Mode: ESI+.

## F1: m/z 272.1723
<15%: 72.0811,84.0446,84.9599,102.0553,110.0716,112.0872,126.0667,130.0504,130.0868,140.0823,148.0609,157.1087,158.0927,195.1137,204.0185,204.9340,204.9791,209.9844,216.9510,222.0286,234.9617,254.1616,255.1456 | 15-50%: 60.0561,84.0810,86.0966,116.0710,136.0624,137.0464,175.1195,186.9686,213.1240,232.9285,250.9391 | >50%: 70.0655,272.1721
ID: [M+H]+ of C11H21N5O3; probably Prolylarginine, N=C(N)NCCCC(NC(=O)C1CCCN1)C(=O)O or a near isomer. Class: Carboxylic acids and derivatives. It comes off at 20 s.
Peak formulas, by exact mass: 272.1721: C11H22N5O3+ precursor | 255.1456: C11H19N4O3+ (loss of NH3) | 254.1616: C11H20N5O2+ (loss of H2O) | 213.1240: C10H17N2O3+ (loss of CH5N3) | 195.1137: C10H15N2O2+ (loss of CH7N3O) | 175.1195: C6H15N4O2+ (loss of C5H7NO) | 158.0927: C6H12N3O2+ (loss of C5H10N2O) | 157.1087: C6H13N4O+ (loss of C5H9NO2) | 140.0823: C6H10N3O+ (loss of C5H12N2O2) | 137.0464: C5H5N4O+ (loss of C6H17NO2) | 136.0624: C5H6N5+ (loss of C6H16O3) | 130.0868: C6H12NO2+ (loss of C5H10N4O) | 130.0504: C5H8NO3+ (loss of C6H14N4) | 126.0667: C5H8N3O+ (loss of C6H14N2O2) | 116.0710: C5H10NO2+ (loss of C6H12N4O) | 112.0872: C5H10N3+ (loss of C6H12N2O3) | 110.0716: C5H8N3+ (loss of C6H14N2O3) | 102.0553: C4H8NO2+ (loss of C7H14N4O) | 86.0966: C5H12N+ (loss of C6H10N4O3) | 84.0810: C5H10N+ (loss of C6H12N4O3) | 84.0446: C4H6NO+ (loss of C7H16N4O2) | 72.0811: C4H10N+ | 70.0655: C4H8N+
Ranked candidates for C11H21N5O3 [M+H]+: NC(N)=NCCCC(N)C(=O)N1CCCC1C(=O)O (26%) | Prolylarginine, N=C(N)NCCCC(NC(=O)C1CCCN1)C(=O)O (11%) | something else (63%)

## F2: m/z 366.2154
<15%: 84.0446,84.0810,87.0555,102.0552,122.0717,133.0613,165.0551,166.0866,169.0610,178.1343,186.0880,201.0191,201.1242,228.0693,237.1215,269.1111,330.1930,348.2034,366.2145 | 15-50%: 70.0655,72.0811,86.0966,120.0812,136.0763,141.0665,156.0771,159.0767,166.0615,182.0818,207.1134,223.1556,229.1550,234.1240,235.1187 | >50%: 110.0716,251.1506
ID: [M+H]+ of C17H27N5O4; a weak lead is CC(C)CC(N)C(=O)NC(Cc1cnc[nH]1)C(=O)N1CCCC1C(=O)O or something close to it. It comes off at 33 s.
Peak formulas, by exact mass: 366.2145: C17H28N5O4+ precursor | 348.2034: C17H26N5O3+ (loss of H2O) | 330.1930: C17H24N5O2+ (loss of 2 H2O) | 251.1506: C12H19N4O2+ (loss of C5H9NO2) | 235.1187: C11H15N4O2+ (loss of C6H13NO2) | 234.1240: C12H16N3O2+ (loss of C5H12N2O2) | 229.1550: C11H21N2O3+ (loss of C6H7N3O) | 223.1556: C11H19N4O+ (loss of C6H9NO3) | 207.1134: C11H15N2O2+ (loss of C6H13N3O2) | 201.1242: C9H17N2O3+ (loss of C8H11N3O) | 186.0880: C7H12N3O3+ (loss of C10H16N2O) | 182.0818: C9H12NO3+ (loss of C8H16N4O) | 178.1343: C10H16N3+ (loss of C7H12N2O4) | 169.0610: C7H9N2O3+ (loss of C10H19N3O) | 166.0866: C9H12NO2+ | 166.0615: C7H8N3O2+ | 165.0551: C9H9O3+ | 159.0767: C6H11N2O3+ | 156.0771: C6H10N3O2+ | 141.0665: C6H9N2O2+ | 136.0763: C8H10NO+ | 133.0613: C4H9N2O3+ | 122.0717: C6H8N3+ | 120.0812: C8H10N+ | 110.0716: C5H8N3+ | 102.0552: C4H8NO2+ | 87.0555: C3H7N2O+ | 86.0966: C5H12N+ | 84.0810: C5H10N+ | 84.0446: C4H6NO+ | 72.0811: C4H10N+ | 70.0655: C4H8N+
Ranked candidates for C17H27N5O4 [M+H]+: CC(C)CC(N)C(=O)NC(Cc1cnc[nH]1)C(=O)N1CCCC1C(=O)O (4%) | CC(C)CC(NC(=O)C(N)Cc1cnc[nH]1)C(=O)N1CCCC1C(=O)O (4%) | CCC(C)C(NC(=O)C(N)Cc1cnc[nH]1)C(=O)N1CCCC1C(=O)O (4%) | something else (88%)

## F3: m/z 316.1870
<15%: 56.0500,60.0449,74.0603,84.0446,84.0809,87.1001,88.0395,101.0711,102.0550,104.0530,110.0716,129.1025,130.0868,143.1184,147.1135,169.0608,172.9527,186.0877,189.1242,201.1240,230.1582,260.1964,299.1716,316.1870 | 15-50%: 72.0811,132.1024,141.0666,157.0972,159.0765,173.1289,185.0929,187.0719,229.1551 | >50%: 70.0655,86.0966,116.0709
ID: [M+H]+ of C14H25N3O5; a weak lead is Ser-Leu-Pro, CC(C)CC(NC(=O)C(N)CO)C(=O)N1CCCC1C(=O)O or something close to it. Class: Carboxylic acids and derivatives. It comes off at 65 s.
Peak formulas, by exact mass: 316.1870: C14H26N3O5+ precursor | 229.1551: C11H21N2O3+ (loss of C3H5NO2) | 201.1240: C9H17N2O3+ (loss of C5H9NO2) | 189.1242: C8H17N2O3+ (loss of C6H9NO2) | 187.0719: C7H11N2O4+ (loss of C7H15NO) | 186.0877: C7H12N3O3+ (loss of C7H14O2) | 185.0929: C8H13N2O3+ (loss of C6H13NO2) | 173.1289: C8H17N2O2+ (loss of C6H9NO3) | 169.0608: C7H9N2O3+ (loss of C7H17NO2) | 159.0765: C6H11N2O3+ (loss of C8H15NO2) | 157.0972: C7H13N2O2+ (loss of C7H13NO3) | 147.1135: C6H15N2O2+ (loss of C8H11NO3) | 143.1184: C7H15N2O+ (loss of C7H11NO4) | 141.0666: C6H9N2O2+ (loss of C8H17NO3) | 132.1024: C6H14NO2+ (loss of C8H12N2O3) | 130.0868: C6H12NO2+ (loss of C8H14N2O3) | 129.1025: C6H13N2O+ (loss of C8H13NO4) | 116.0709: C5H10NO2+ | 110.0716: C5H8N3+ | 101.0711: C4H9N2O+ | 86.0966: C5H12N+ | 84.0809: C5H10N+ | 84.0446: C4H6NO+ | 74.0603: C3H8NO+ | 72.0811: C4H10N+ | 70.0655: C4H8N+ | 60.0449: C2H6NO+ | 56.0500: C3H6N+
Ranked candidates for C14H25N3O5 [M+H]+: Ser-Leu-Pro, CC(C)CC(NC(=O)C(N)CO)C(=O)N1CCCC1C(=O)O (8%) | Ser-Ile-Pro, CCC(C)C(NC(=O)C(N)CO)C(=O)N1CCCC1C(=O)O (4%) | something else (88%)

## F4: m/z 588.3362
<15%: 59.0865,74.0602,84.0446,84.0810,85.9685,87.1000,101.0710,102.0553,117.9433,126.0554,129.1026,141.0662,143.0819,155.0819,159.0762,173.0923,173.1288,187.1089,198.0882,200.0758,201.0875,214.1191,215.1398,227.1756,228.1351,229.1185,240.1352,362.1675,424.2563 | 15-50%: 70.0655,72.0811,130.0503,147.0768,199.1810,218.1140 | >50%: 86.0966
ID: Ion C25H46N7O9+, likely [M+H]+ of C25H45N7O9; structure open. Class: Polypeptides. It comes off at 91 s.
Peak formulas, by exact mass: 362.1675: C13H24N5O7+ | 240.1352: C11H18N3O3+ | 229.1185: C10H17N2O4+ | 227.1756: C12H23N2O2+ | 218.1140: C8H16N3O4+ | 201.0875: C8H13N2O4+ | 199.1810: C11H23N2O+ | 187.1089: C8H15N2O3+ | 173.0923: C7H13N2O3+ | 155.0819: C7H11N2O2+ | 147.0768: C5H11N2O3+ | 130.0503: C5H8NO3+ | 129.1026: C6H13N2O+ | 102.0553: C4H8NO2+ | 86.0966: C5H12N+ | 84.0446: C4H6NO+ | 72.0811: C4H10N+ | 70.0655: C4H8N+

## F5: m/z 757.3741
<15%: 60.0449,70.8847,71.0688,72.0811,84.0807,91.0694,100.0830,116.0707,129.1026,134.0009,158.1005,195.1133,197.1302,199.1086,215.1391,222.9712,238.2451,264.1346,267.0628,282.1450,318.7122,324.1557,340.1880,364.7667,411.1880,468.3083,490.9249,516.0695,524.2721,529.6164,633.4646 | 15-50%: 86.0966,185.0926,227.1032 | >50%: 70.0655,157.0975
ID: Ion C32H53N8O13+, likely [M+H]+ of C32H52N8O13; structure open. It comes off at 110 s.
Peak formulas, by exact mass: 324.1557: C15H22N3O5+ | 282.1450: C13H20N3O4+ | 227.1032: C10H15N2O4+ | 215.1391: C10H19N2O3+ | 199.1086: C9H15N2O3+ | 185.0926: C8H13N2O3+ | 157.0975: C7H13N2O2+ | 86.0966: C5H12N+ | 72.0811: C4H10N+ | 70.0655: C4H8N+

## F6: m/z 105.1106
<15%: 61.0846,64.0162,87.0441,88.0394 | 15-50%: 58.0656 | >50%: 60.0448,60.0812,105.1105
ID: [M]+ of C5H14NO, probably Choline, C[N+](C)(C)CCO. Class: Organonitrogen compounds. What was isolated is the M+1 isotope of that ion. It comes off at 128 s.

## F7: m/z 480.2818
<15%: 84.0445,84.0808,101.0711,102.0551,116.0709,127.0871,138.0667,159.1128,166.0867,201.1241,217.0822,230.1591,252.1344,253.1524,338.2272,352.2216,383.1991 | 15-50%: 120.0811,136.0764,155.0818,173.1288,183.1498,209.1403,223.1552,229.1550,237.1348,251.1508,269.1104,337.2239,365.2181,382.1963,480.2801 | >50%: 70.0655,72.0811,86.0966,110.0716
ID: [M+H]+ of C23H37N5O6; a weak lead is CCC(C)C(NC(=O)C1CCCN1C(=O)CNC(=O)C1CCCN1)C(=O)N1CCCC1C(=O)O or something close to it. Class: Polypeptides. This scan alone may not settle the call. It comes off at 130 s.
Peak formulas, by exact mass: 480.2801: C23H38N5O6+ precursor | 365.2181: C18H29N4O4+ (loss of C5H9NO2) | 337.2239: C17H29N4O3+ (loss of C6H9NO3) | 252.1344: C12H18N3O3+ | 251.1508: C12H19N4O2+ | 229.1550: C11H21N2O3+ | 217.0822: C8H13N2O5+ | 209.1403: C10H17N4O+ | 201.1241: C9H17N2O3+ | 183.1498: C10H19N2O+ | 173.1288: C8H17N2O2+ | 166.0867: C9H12NO2+ | 159.1128: C7H15N2O2+ | 155.0818: C7H11N2O2+ | 138.0667: C6H8N3O+ | 136.0764: C8H10NO+ | 127.0871: C6H11N2O+ | 120.0811: C8H10N+ | 116.0709: C5H10NO2+ | 110.0716: C5H8N3+ | 102.0551: C4H8NO2+ | 101.0711: C4H9N2O+ | 86.0966: C5H12N+ | 84.0808: C5H10N+ | 84.0445: C4H6NO+ | 72.0811: C4H10N+ | 70.0655: C4H8N+
Ranked candidates for C23H37N5O6 [M+H]+: CCC(C)C(NC(=O)C1CCCN1C(=O)CNC(=O)C1CCCN1)C(=O)N1CCCC1C(=O)O (40%) | CC(C)CC(NC(=O)C1CCCN1C(=O)CNC(=O)C1CCCN1)C(=O)N1CCCC1C(=O)O (in silico) (4%) | something else (56%)

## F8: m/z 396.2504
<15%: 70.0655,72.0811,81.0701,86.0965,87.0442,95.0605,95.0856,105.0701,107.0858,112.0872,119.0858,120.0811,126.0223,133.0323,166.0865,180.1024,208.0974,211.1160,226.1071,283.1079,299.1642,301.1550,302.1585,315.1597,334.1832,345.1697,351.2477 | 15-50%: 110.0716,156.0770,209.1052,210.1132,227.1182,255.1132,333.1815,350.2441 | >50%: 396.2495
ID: Ion C20H34N3O5+, likely [M+H]+ of C20H33N3O5; structure open. It comes off at 172 s.
Peak formulas, by exact mass: 396.2495: C20H34N3O5+ precursor | 350.2441: C19H32N3O3+ (loss of CH2O2) | 333.1815: C18H25N2O4+ (loss of C2H9NO) | 301.1550: C17H21N2O3+ (loss of C3H13NO2) | 299.1642: C19H23O3+ (loss of CH11N3O2) | 226.1071: C11H16NO4+ (loss of C9H18N2O) | 210.1132: C11H16NO3+ (loss of C9H18N2O2) | 209.1052: C11H15NO3+• | 208.0974: C11H14NO3+ (loss of C9H20N2O2) | 180.1024: C10H14NO2+ | 166.0865: C9H12NO2+ | 156.0770: C6H10N3O2+ | 120.0811: C8H10N+ | 119.0858: C9H11+ | 112.0872: C5H10N3+ | 110.0716: C5H8N3+ | 107.0858: C8H11+ | 105.0701: C8H9+ | 95.0856: C7H11+ | 95.0605: C5H7N2+ | 87.0442: C4H7O2+ | 86.0965: C5H12N+ | 81.0701: C6H9+ | 72.0811: C4H10N+ | 70.0655: C4H8N+
Ranked candidates for C20H33N3O5 [M+H]+: O=C(O)CCCCCCCCCCCCC(=O)NC(Cc1cnc[nH]1)C(=O)O (in silico) (16%) | something else (84%)

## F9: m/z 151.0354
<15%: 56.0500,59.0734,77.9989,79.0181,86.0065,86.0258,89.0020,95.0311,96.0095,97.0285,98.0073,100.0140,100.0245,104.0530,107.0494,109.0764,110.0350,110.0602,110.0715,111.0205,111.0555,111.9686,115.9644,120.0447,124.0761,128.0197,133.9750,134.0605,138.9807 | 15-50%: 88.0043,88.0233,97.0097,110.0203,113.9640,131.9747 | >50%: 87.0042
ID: Small ions: 97.0285 C5H5O2+. No confident formula. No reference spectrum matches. It comes off at 202 s.

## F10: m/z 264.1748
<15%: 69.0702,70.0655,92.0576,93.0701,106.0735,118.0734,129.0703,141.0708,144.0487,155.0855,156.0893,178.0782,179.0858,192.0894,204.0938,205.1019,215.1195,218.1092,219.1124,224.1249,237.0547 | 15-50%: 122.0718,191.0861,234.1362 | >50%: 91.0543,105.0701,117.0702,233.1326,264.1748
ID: [M+H]+ of C19H21N, probably Nortriptyline, CNCCC=C1c2ccccc2CCc2ccccc21. Class: Dibenzocycloheptenes. It comes off at 223 s.
Peak formulas, by exact mass: 264.1748: C19H22N+ precursor | 233.1326: C18H17+ (loss of CH5N) | 218.1092: C17H14+• | 205.1019: C16H13+ from *C=C1c2ccccc2CCc2ccccc21 | 191.0861: C15H11+ (loss of C4H11N) | 155.0855: C12H11+ (loss of C7H11N) | 129.0703: C10H9+ (loss of C9H13N) | 117.0702: C9H9+ (loss of C10H13N) | 105.0701: C8H9+ (loss of C11H13N) | 91.0543: C7H7+ benzyl/tropylium | 70.0655: C4H8N+ (loss of C15H14)
Ranked candidates for C19H21N [M+H]+: Nortriptyline, CNCCC=C1c2ccccc2CCc2ccccc21 (73%) | something else (27%)

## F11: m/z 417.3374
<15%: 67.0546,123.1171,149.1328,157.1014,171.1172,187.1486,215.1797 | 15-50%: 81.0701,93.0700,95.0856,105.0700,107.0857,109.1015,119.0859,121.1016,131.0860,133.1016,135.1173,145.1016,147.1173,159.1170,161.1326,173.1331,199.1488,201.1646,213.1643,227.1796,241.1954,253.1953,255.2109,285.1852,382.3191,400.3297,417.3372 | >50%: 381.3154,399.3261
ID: Ion C27H45O3+, likely [M+H-2H2O]+ of C27H48O5; structure open. Class: Steroids and steroid derivatives. It comes off at 225 s.
Peak formulas, by exact mass: 417.3372: C27H45O3+ precursor | 399.3261: C27H43O2+ (loss of H2O) | 381.3154: C27H41O+ (loss of 2 H2O) | 255.2109: C19H27+ (loss of C8H18O3) | 241.1954: C18H25+ (loss of C9H20O3) | 227.1796: C17H23+ (loss of C10H22O3) | 215.1797: C16H23+ | 213.1643: C16H21+ | 201.1646: C15H21+ | 199.1488: C15H19+ | 187.1486: C14H19+ | 173.1331: C13H17+ | 171.1172: C13H15+ | 161.1326: C12H17+ | 159.1170: C12H15+ | 157.1014: C12H13+ | 149.1328: C11H17+ | 147.1173: C11H15+ | 145.1016: C11H13+ | 135.1173: C10H15+ | 133.1016: C10H13+ | 131.0860: C10H11+ | 123.1171: C9H15+ | 121.1016: C9H13+ | 119.0859: C9H11+ | 109.1015: C8H13+ | 107.0857: C8H11+ | 105.0700: C8H9+ | 95.0856: C7H11+ | 93.0700: C7H9+ | 81.0701: C6H9+ | 67.0546: C5H7+
Ranked candidates: 5beta-Bufol, CC(CCCC(C)(O)CO)C1CCC2C3C(O)CC4CC(O)CCC4(C)C3CC(O)C12C as [M+H-2H2O]+ (9%) | Secalciferol, C=C1CCC(O)CC1=CC=C1CCCC2(C)C1CCC2C(C)CCC(O)C(C)(C)O as [M+H]+ (5%) | Latimerol, CC(CCCC(CO)CO)C1CCC2C3C(O)CC4CC(O)CCC4(C)C3CC(O)C12C as [M+H-2H2O]+ (5%) | something else (81%)

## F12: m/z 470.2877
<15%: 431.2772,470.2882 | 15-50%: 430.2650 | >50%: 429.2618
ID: Tentative formulas, best first: C21H45NO8P+ 0.13. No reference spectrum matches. It comes off at 246 s.

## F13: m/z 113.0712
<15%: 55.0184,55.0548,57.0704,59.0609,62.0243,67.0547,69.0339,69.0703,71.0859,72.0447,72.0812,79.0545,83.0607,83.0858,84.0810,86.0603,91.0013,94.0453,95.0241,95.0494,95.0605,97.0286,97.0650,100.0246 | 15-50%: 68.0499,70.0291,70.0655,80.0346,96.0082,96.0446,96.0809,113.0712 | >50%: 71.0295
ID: Best ion formula, uncertain: C5H9N2O+. It comes off at 259 s.

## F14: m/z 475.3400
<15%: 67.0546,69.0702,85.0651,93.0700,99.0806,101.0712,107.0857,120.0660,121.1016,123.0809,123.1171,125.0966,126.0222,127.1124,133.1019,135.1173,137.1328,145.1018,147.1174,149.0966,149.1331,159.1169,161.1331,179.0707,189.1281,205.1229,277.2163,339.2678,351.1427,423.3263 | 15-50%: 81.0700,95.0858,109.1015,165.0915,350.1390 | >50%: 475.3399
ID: Small ions: 161.1331 C12H17+, 159.1169 C12H15+, 149.1331 C11H17+, 149.0966 C10H13O+, 147.1174 C11H15+, 145.1018 C11H13+, 137.1328 C10H17+, 135.1173 C10H15+, 133.1019 C10H13+, 127.1124 C8H15O+, 125.0966 C8H13O+, 123.1171 C9H15+, 123.0809 C8H11O+, 121.1016 C9H13+, 120.0660 C4H10NO3+, 109.1015 C8H13+, 107.0857 C8H11+, 101.0712 C4H9N2O+, 99.0806 C6H11O+, 95.0858 C7H11+, 93.0700 C7H9+, 85.0651 C5H9O+, 81.0700 C6H9+, 69.0702 C5H9+, 67.0546 C5H7+. No confident formula. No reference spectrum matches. It comes off at 260 s.

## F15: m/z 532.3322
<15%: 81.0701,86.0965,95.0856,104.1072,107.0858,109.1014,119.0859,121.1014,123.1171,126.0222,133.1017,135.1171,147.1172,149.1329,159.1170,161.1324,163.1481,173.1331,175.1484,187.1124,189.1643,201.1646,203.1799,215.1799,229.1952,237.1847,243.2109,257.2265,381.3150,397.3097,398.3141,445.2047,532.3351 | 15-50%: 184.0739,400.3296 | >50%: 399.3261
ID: Small ions: 163.1481 C12H19+, 161.1324 C12H17+, 149.1329 C11H17+, 147.1172 C11H15+, 135.1171 C10H15+, 133.1017 C10H13+, 123.1171 C9H15+, 121.1014 C9H13+, 119.0859 C9H11+, 109.1014 C8H13+, 107.0858 C8H11+, 104.1072 C5H14NO+, 95.0856 C7H11+, 86.0965 C5H12N+, 81.0701 C6H9+. No confident formula. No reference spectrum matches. It comes off at 292 s.

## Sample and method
Species: Mus musculus
Instrument: Q-Exactive
Study design: Apoe knockout mice were fed a high fat high cholesterol or regular chow diet and exposed to intermittent hypoxia and hypercapnia or room air for 10 weeks. Fecal metabolomes were profiled longitudinally by LC-MS/MS to see how diet and gas exposure change the gut metabolome.
Sample metadata: material: feces; genotype: Apoe knockout
Title: ApoEKO IHC mousegut
